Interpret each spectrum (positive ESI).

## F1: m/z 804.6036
87.0437 12 C4H7O2+
89.0594 100 C4H9O2+
131.0701 7 C6H11O3+
133.0857 87 C6H13O3+
175.0966 4
177.1121 20 C8H17O4+
221.1387 5 C10H21O5+
265.1641 4
283.1770 4
591.3602 31
804.6058 11 C40H86NO14+ (precursor)
ID: Tentative composition C40H86NO14+. RT = 746 s.
Structure candidates for C40H82O14 [M+NH4]+, most likely first: 0.42 CCCCCCCCCCCCCCOCCOCCOCCOCCOCCOCCOCCOCCOCCOCCOCCOCCOCCO; 0.58 something else

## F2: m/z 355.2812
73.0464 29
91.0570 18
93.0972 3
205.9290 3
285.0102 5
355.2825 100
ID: Likely siloxane background ion. RT = 747 s

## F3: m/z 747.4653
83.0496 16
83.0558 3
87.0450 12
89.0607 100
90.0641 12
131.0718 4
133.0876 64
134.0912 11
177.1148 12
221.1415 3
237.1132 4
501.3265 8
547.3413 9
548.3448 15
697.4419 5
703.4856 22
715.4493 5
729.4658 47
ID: Tentative composition C40H68NaO11+. This ion alone may not settle the call. RT = 749 s

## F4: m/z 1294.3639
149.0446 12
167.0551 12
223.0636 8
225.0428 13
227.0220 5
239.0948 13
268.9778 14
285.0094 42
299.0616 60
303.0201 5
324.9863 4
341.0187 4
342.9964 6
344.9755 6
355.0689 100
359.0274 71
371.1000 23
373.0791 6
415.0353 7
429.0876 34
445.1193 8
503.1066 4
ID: Likely siloxane background ion. RT = 759 s

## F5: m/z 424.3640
89.0593 100
133.0856 55
151.0960 6 C6H15O4+
177.1119 6
195.1226 10 C8H19O5+
239.1489 57 C10H23O6+
ID: Likely Laureth-5, CCCCCCCCCCCCOCCOCCOCCOCCOCCO or a close isomer (C22H46O6, [M+NH4]+). RT = 780 s.
Structure candidates for C22H46O6 [M+NH4]+, most likely first: 0.49 Laureth-5, CCCCCCCCCCCCOCCOCCOCCOCCOCCO; 0.17 CCCCCCCCCCC(C)OCCOCCOCCOCCOCCO; 0.09 CCCCCCCCCC(CC)OCCOCCOCCOCCOCCO; 0.04 CCCCCCCC(CCCC)OCCOCCOCCOCCOCCO; 0.21 something else

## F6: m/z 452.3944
89.0593 100
133.0856 59
151.0962 7 C6H15O4+
177.1120 7
195.1224 8 C8H19O5+
197.1896 5 C13H25O+
239.1489 74 C10H23O6+
ID: Likely CCCCCCCCCCCCCCOCCOCCOCCOCCOCCO or a close isomer (C24H50O6, [M+NH4]+). RT = 782 s.
Structure candidates for C24H50O6 [M+NH4]+, most likely first: 0.75 CCCCCCCCCCCCCCOCCOCCOCCOCCOCCO; 0.25 something else

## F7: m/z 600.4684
87.0434 6 C4H7O2+
89.0591 100 C4H9O2+
90.0625 15
133.0852 56 C6H13O3+
134.0887 15
177.1115 12 C8H17O4+
178.1149 4
415.2534 14 C18H39O10+
416.2565 21
ID: Likely Polidocanol, CCCCCCCCCCCCOCCOCCOCCOCCOCCOCCOCCOCCOCCO or a close isomer (C30H62O10, [M+NH4]+). RT = 783 s.
Structure candidates for C30H62O10 [M+NH4]+, most likely first: 0.72 Polidocanol, CCCCCCCCCCCCOCCOCCOCCOCCOCCOCCOCCOCCOCCO; 0.28 something else

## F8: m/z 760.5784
87.0438 13 C4H7O2+
89.0595 100 C4H9O2+
131.0702 5 C6H11O3+
133.0858 88 C6H13O3+
175.0967 4 C8H15O4+
177.1122 23 C8H17O4+
221.1386 8 C10H21O5+
283.1759 4
503.3036 3
547.3319 39 C24H51O13+
760.5756 9 C38H82NO13+ (precursor)
ID: Ion C38H82NO13+, likely [M+NH4]+ of C38H78O13; structure open. RT = 784 s.
Structure candidates for C38H78O13 [M+NH4]+, most likely first: 0.36 CCCCCCCCCCCCCCOCCOCCOCCOCCOCCOCCOCCOCCOCCOCCOCCOCCO; 0.03 CCCCCCCCCCCCC(C)OCCOCCOCCOCCOCCOCCOCCOCCOCCOCCOCCOCCO (in silico); 0.61 something else

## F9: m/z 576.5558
89.0595 49
133.0858 29
151.0964 6 C6H15O4+
177.1123 7
195.1226 100 C8H19O5+
ID: Ion C34H74NO5+, likely [M+NH4]+ of C34H70O5; structure open. RT = 785 s.
Structure candidates for C34H70O5 [M+NH4]+, most likely first: 0.17 CCCCCCCCCCCCCCCCCCCCCCCCCCOCCOCCOCCOCCO (in silico); 0.07 CCCCCCCCCCCCCOCCOCCOCCOCCOCCCCCCCCCCCCC; 0.76 something else

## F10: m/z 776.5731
87.0437 15 C4H7O2+
89.0593 100 C4H9O2+
113.0706 11
131.0700 6 C6H11O3+
133.0857 89 C6H13O3+
175.0963 5 C8H15O4+
177.1122 24 C8H17O4+
221.1387 6 C10H21O5+
265.1631 4
283.1754 4
309.1921 3
495.2664 10
551.3307 5
591.3598 34
607.3932 5
663.4536 3
776.5746 9 C38H82NO14+ (precursor)
ID: Tentative composition C38H82NO14+. Class: Organooxygen compounds. RT = 792 s.
Structure candidates for C38H78O14 [M+NH4]+, most likely first: 0.42 CCCCCCCCCCCCOCCOCCOCCOCCOCCOCCOCCOCCOCCOCCOCCOCCOCCO; 0.58 something else

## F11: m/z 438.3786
89.0593 100
133.0855 60
151.0961 6 C6H15O4+
177.1120 7
195.1224 7 C8H19O5+
239.1489 68 C10H23O6+
ID: Ion C23H52NO6+, likely [M+NH4]+ of C23H48O6; structure open. RT = 792 s.
Structure candidates for C23H48O6 [M+NH4]+, most likely first: 0.20 2-[2-[2-[2-(2-tridecoxyethoxy)ethoxy]ethoxy]ethoxy]ethanol, CCCCCCCCCCCCCOCCOCCOCCOCCOCCO; 0.11 CCCCCCCCCCCC(C)OCCOCCOCCOCCOCCO (in silico); 0.69 something else

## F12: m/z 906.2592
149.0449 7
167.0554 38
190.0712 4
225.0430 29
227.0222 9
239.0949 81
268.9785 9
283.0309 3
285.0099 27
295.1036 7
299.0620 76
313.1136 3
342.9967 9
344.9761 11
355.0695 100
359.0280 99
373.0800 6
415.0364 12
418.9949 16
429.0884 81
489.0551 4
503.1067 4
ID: Likely siloxane background ion. RT = 794 s

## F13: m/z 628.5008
87.0439 6 C4H7O2+
89.0595 100 C4H9O2+
133.0859 62 C6H13O3+
177.1124 13 C8H17O4+
221.1387 4
327.2018 3
371.2277 3
415.2542 33 C18H39O10+
ID: [M+NH4]+ of C32H66O10; a weak lead is CCCCCCCCCCCCCCOCCOCCOCCOCCOCCOCCOCCOCCOCCO or something close to it. Class: Organooxygen compounds. RT = 805 s.
Structure candidates for C32H66O10 [M+NH4]+, most likely first: 0.66 CCCCCCCCCCCCCCOCCOCCOCCOCCOCCOCCOCCOCCOCCO; 0.34 something else

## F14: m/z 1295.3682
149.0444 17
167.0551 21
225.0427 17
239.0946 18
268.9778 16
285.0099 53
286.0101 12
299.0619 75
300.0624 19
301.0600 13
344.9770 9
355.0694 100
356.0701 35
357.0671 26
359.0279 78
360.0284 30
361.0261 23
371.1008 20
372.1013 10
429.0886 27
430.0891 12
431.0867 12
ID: Likely siloxane background ion. RT = 805 s

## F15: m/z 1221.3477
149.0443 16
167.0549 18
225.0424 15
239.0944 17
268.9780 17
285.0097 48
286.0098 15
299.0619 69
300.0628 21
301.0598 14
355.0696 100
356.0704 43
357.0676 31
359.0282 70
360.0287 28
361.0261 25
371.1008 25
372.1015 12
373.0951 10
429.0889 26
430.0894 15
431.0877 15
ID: Likely siloxane background ion. RT = 812 s

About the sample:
Organism: Amycolatopsis japonicum
Instrument: Orbitrap ID-X
Preparation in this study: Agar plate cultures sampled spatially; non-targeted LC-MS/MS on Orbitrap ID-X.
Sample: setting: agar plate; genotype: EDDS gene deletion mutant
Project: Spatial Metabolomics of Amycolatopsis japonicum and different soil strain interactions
Keywords: Amycolatopsis japonicum, Soil bacteria, Metabolic interaction
MassIVE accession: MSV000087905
